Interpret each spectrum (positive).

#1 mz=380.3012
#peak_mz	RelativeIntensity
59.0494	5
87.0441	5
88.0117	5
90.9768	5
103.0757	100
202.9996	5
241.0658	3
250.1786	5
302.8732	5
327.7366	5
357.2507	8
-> Ion formula probably C19H42NO6+. (p = 0.82). Collision energy 20.
Fragment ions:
59.0494 = C3H7O+
87.0441 = C4H7O2+
103.0757 = C5H11O2+

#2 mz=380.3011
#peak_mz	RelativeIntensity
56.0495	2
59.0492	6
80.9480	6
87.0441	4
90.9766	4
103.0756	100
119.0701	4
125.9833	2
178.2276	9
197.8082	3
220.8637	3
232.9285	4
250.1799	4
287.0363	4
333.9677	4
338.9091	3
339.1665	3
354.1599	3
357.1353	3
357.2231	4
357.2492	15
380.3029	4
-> Ion formula probably C19H42NO6+. This spectrum alone may not be enough to confirm it. (p = 0.64). Collision energy 20.
Fragment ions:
59.0492 = C3H7O+
87.0441 = C4H7O2+
103.0756 = C5H11O2+
119.0701 = C5H11O3+
380.3029 = C19H42NO6+ precursor

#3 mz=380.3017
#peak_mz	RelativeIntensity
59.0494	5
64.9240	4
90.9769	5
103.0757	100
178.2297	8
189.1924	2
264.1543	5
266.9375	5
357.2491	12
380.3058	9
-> Ion formula probably C19H42NO6+. A better scan would help confirm this. (p = 0.80). Collision energy 20.
Fragment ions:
59.0494 = C3H7O+
103.0757 = C5H11O2+
380.3058 = C19H42NO6+ precursor

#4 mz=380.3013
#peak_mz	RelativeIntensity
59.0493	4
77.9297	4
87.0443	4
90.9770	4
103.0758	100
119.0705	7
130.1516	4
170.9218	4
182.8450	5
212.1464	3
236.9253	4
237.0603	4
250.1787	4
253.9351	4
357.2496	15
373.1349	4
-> Ion formula probably C19H42NO6+. (p = 0.82). Collision energy 20.
Fragment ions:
59.0493 = C3H7O+
103.0758 = C5H11O2+
119.0705 = C5H11O3+

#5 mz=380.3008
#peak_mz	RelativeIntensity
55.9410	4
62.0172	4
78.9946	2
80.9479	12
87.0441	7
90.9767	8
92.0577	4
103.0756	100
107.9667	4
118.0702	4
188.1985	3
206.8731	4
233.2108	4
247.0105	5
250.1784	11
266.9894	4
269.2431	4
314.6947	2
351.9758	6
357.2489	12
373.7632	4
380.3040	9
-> Fragments with one fitting formula: 103.0756 C5H11O2+, 87.0441 C4H7O2+. Formula candidates: C19H42NO6+ (score 0.26, explains 33%). Collision energy 20.

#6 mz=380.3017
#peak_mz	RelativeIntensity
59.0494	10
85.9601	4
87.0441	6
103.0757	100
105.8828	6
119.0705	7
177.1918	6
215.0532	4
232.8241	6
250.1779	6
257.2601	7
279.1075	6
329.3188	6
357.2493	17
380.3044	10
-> Ion formula probably C19H42NO6+. (p = 0.82). Collision energy 20.
Fragment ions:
59.0494 = C3H7O+
87.0441 = C4H7O2+
103.0757 = C5H11O2+
119.0705 = C5H11O3+
380.3044 = C19H42NO6+ precursor

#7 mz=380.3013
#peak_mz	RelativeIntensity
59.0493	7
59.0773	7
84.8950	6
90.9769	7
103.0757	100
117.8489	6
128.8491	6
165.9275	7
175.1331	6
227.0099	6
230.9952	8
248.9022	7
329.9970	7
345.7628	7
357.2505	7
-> Ion formula probably C19H42NO6+. A better scan would help confirm this. (p = 0.80). Collision energy 20.
Fragment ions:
59.0493 = C3H7O+
103.0757 = C5H11O2+
175.1331 = C9H19O3+

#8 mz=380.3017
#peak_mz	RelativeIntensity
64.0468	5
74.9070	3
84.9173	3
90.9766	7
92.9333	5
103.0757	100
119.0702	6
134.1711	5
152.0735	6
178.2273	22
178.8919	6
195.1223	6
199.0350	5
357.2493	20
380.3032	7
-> Ion formula probably C19H42NO6+. A better scan would help confirm this. (p = 0.80). Collision energy 20.
Fragment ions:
103.0757 = C5H11O2+
119.0702 = C5H11O3+
195.1223 = C8H19O5+
380.3032 = C19H42NO6+ precursor

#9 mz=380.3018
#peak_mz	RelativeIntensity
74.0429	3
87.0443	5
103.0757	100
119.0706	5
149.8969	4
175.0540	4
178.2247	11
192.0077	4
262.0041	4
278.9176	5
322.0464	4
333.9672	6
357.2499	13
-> Ion formula probably C19H42NO6+. A better scan would help confirm this. (p = 0.80). Collision energy 20.
Fragment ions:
87.0443 = C4H7O2+
103.0757 = C5H11O2+
119.0706 = C5H11O3+

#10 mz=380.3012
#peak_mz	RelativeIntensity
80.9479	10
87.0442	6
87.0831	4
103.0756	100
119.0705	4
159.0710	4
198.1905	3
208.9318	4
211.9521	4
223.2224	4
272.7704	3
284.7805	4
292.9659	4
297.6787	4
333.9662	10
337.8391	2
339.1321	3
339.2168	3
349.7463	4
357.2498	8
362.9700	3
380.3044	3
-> Ion formula probably C19H42NO6+. A better scan would help confirm this. (p = 0.80). Collision energy 20.
Fragment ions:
87.0442 = C4H7O2+
103.0756 = C5H11O2+
119.0705 = C5H11O3+
380.3044 = C19H42NO6+ precursor

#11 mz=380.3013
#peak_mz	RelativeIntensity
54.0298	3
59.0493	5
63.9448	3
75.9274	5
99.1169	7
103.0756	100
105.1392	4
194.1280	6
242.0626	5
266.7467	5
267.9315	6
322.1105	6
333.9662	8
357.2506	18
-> Ion formula probably C19H42NO6+. A better scan would help confirm this. (p = 0.80). Collision energy 20.
Fragment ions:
59.0493 = C3H7O+
99.1169 = C7H15+
103.0756 = C5H11O2+

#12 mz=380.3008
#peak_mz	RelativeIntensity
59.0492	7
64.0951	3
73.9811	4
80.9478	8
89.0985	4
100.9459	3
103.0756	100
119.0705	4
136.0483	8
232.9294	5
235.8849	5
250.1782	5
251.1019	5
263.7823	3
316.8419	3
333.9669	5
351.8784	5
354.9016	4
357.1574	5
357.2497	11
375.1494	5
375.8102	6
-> Ion formula probably C19H42NO6+. This spectrum alone may not be enough to confirm it. (p = 0.63). Collision energy 20.
Fragment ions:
59.0492 = C3H7O+
103.0756 = C5H11O2+
119.0705 = C5H11O3+

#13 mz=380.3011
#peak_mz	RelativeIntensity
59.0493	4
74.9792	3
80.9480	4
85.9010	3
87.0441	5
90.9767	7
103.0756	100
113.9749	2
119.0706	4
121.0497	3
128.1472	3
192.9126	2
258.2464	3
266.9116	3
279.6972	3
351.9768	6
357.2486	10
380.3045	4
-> Ion formula probably C19H42NO6+. (p = 0.82). Collision energy 20.
Fragment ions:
87.0441 = C4H7O2+
103.0756 = C5H11O2+
119.0706 = C5H11O3+
380.3045 = C19H42NO6+ precursor

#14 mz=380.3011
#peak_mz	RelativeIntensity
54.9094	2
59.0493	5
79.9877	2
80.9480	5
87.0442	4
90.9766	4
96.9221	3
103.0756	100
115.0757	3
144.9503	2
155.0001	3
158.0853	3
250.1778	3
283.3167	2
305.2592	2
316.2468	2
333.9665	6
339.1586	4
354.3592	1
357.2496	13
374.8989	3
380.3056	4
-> Fragments with one fitting formula: 103.0756 C5H11O2+, 59.0493 C3H7O+. Formula candidates: C19H42NO6+ (score 0.29, explains 40%). Collision energy 20.

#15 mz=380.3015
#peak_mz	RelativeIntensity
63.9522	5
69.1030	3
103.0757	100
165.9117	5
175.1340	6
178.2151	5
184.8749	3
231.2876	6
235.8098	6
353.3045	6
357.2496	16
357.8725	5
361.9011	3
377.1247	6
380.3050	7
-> Ion formula probably C19H42NO6+. A better scan would help confirm this. (p = 0.80). Collision energy 20.
Fragment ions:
103.0757 = C5H11O2+
175.1340 = C9H19O3+
380.3050 = C19H42NO6+ precursor

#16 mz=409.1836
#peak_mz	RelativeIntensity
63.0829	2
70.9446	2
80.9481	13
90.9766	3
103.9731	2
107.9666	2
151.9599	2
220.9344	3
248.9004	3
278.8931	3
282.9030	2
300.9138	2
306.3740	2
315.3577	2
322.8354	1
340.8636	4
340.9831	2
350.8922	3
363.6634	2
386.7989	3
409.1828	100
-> Ion formula C16H34KO9+; adduct and structure open. Another ion of the same compound would help confirm this. Collision energy 20.

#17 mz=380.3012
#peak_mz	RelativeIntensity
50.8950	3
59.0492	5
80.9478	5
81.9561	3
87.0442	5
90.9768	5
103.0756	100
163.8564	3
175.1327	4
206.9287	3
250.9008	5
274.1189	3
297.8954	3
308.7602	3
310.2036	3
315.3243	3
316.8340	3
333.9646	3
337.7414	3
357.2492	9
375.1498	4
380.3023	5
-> Ion formula probably C19H42NO6+. A better scan would help confirm this. (p = 0.80). Collision energy 20.
Fragment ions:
59.0492 = C3H7O+
87.0442 = C4H7O2+
103.0756 = C5H11O2+
380.3023 = C19H42NO6+ precursor

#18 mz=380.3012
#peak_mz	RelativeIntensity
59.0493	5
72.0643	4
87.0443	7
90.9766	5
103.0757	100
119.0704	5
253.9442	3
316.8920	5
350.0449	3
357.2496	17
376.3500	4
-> Ion formula probably C19H42NO6+. (p = 0.82). Collision energy 20.
Fragment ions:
59.0493 = C3H7O+
87.0443 = C4H7O2+
103.0757 = C5H11O2+
119.0704 = C5H11O3+

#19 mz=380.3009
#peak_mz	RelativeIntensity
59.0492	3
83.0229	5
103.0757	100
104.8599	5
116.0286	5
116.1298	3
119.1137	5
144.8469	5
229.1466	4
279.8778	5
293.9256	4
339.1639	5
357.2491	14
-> Ion formula probably C19H42NO6+. A better scan would help confirm this. (p = 0.80). Collision energy 20.
Fragment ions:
103.0757 = C5H11O2+

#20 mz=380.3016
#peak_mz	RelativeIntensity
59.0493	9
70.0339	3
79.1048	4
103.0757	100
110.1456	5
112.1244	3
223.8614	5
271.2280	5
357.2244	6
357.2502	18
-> Ion formula probably C19H42NO6+. (p = 0.53). Collision energy 20.
Fragment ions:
59.0493 = C3H7O+
103.0757 = C5H11O2+
271.2280 = C16H31O3+

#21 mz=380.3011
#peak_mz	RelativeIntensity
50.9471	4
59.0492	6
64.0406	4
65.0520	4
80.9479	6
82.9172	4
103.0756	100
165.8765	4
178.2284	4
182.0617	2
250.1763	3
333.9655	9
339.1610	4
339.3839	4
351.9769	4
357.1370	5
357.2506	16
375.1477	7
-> Fragments with one fitting formula: 103.0756 C5H11O2+, 59.0492 C3H7O+. Formula candidates: C19H42NO6+ (score 0.11, explains 26%). Collision energy 20.

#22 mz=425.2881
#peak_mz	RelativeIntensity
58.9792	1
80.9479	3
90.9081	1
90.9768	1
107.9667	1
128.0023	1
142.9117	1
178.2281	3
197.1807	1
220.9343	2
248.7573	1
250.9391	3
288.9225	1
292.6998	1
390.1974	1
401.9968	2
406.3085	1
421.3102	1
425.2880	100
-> Ion formula probably C22H42NaO6+. A better scan would help confirm this. Collision energy 20.

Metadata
Organism listed for the study: Homo sapiens
Study: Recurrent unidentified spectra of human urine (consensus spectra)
